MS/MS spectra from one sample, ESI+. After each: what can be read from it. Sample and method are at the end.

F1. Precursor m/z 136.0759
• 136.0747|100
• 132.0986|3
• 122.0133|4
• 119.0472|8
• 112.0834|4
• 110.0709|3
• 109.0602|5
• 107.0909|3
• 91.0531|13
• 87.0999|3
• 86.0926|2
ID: The ion is C8H10NO+. This scan alone may not settle the call. RT 33 s.

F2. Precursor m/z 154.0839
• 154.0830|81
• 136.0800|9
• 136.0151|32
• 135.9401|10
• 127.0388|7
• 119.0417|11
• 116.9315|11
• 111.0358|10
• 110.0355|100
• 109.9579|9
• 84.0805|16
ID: Best ion formula, uncertain: C6H13NNaO2+. Another ion of the same compound would help confirm this. RT 34 s.

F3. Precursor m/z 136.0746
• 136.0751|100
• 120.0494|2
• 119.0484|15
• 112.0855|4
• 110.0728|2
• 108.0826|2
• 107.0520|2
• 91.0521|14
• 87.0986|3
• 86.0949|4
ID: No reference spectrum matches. Formula: undetermined. Precursor loses NH3 to 119.0484, CH3NO to 91.0521. RT 36 s.

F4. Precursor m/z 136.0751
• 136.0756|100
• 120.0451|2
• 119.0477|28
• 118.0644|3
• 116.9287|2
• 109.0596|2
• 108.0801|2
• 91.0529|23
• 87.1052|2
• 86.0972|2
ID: The ion is C8H10NO+. This scan alone may not settle the call. RT 37 s.

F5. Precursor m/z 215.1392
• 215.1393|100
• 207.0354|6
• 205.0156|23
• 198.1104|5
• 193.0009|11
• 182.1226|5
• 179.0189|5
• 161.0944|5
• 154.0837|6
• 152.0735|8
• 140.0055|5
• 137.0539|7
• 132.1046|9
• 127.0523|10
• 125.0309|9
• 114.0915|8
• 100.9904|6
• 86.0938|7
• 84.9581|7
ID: Best ion formula, uncertain: C10H19N2O3+. This scan alone may not settle the call. RT 40 s.

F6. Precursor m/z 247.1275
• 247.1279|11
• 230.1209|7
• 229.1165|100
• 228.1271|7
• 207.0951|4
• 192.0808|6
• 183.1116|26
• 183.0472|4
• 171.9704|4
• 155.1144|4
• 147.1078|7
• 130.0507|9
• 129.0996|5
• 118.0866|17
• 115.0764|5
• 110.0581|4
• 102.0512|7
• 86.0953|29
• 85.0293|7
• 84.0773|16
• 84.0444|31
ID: C10H19N2O5+; most likely C10H18N2O5 as [M+H]+. No structure assigned. Likely class: Carboxylic acids and derivatives. This scan alone may not settle the call. RT 40 s.
Possible structures for C10H18N2O5 [M+H]+ (probability): gamma-glutamylvaline, CC(C)C(NC(=O)CCC(N)C(=O)O)C(=O)O, p=0.31; 2-amino-5-[[(1S)-1-carboxybutyl]amino]-5-oxopentanoic acid, CCCC(NC(=O)CCC(N)C(=O)O)C(=O)O, p=0.15; something else, p=0.54
Peaks: m/z 84.0444 C4H6NO+; m/z 86.0953 C5H12N+; m/z 118.0866 C5H12NO2+; m/z 183.1116 C9H15N2O2+ loss of CH2O2 + H2O; m/z 229.1165 C10H17N2O4+ loss of H2O; m/z 247.1279 C10H19N2O5+ precursor

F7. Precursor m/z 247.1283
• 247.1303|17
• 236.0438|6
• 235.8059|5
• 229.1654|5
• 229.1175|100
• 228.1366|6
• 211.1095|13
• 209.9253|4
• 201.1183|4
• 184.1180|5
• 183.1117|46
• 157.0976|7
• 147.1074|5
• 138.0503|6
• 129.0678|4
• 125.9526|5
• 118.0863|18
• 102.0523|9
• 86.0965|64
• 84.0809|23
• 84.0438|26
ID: [M+H]+ of C10H18N2O5; a weak lead is H-glu-val-oh, CC(C)C(NC(=O)C(N)CCC(=O)O)C(=O)O or something close to it. Likely class: Carboxylic acids and derivatives. RT 41 s.
Possible structures for C10H18N2O5 [M+H]+ (probability): H-glu-val-oh, CC(C)C(NC(=O)C(N)CCC(=O)O)C(=O)O, p=0.51; something else, p=0.49
Peaks: m/z 84.0438 C4H6NO+; m/z 84.0809 C5H10N+; m/z 86.0965 C5H12N+; m/z 118.0863 C5H12NO2+; m/z 157.0976 C7H13N2O2+ loss of C3H6O3; m/z 183.1117 C9H15N2O2+ loss of CH2O2 + H2O; m/z 229.1175 C10H17N2O4+ loss of H2O; m/z 247.1303 C10H19N2O5+ precursor

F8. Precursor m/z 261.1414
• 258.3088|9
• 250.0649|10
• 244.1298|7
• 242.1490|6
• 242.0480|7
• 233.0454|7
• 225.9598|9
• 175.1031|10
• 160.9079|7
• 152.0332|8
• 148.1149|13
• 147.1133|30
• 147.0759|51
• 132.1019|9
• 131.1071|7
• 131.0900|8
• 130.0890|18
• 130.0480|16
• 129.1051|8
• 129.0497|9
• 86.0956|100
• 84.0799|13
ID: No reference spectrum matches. Formula: undetermined. Fragments with one fitting formula: 132.1019 C6H14NO2+, 131.1071 C7H15O2+, 86.0956 C5H12N+, 84.0799 C5H10N+. Commonly read as 86.0956 (leucine or isoleucine immonium), though other structures fit. RT 43 s.

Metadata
Species: Homo sapiens
Instrument: maXis impact HD
Method: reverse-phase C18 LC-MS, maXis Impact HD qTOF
Extract: 90% ethanol-water
Material: stool (fecal swab)
Data set: American Gut Phase 1 - Metabolomics
Repository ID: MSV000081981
